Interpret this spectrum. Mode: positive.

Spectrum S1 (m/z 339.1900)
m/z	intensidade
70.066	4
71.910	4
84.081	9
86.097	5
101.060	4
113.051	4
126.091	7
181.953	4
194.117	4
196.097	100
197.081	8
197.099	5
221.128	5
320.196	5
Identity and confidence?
Ion formula probably C17H27N2O5+. This scan alone may not settle the call. tR 2.8 min.
Peaks:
m/z 70.066 C4H8N+
m/z 84.081 C5H10N+
m/z 86.097 C5H12N+
m/z 101.060 C5H9O2+
m/z 126.091 C7H12NO+
m/z 194.117 C11H16NO2+
m/z 196.097 C10H14NO3+
m/z 197.081 C10H13O4+
m/z 221.128 C12H17N2O2+

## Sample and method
Organism or sample type: Rattus norvegicus
MS platform: Q Exactive
Preparation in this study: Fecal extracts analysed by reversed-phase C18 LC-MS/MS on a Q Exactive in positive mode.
Treatment: control diet
Material: feces
Study: ONR Primary - Rat - fecal
Repository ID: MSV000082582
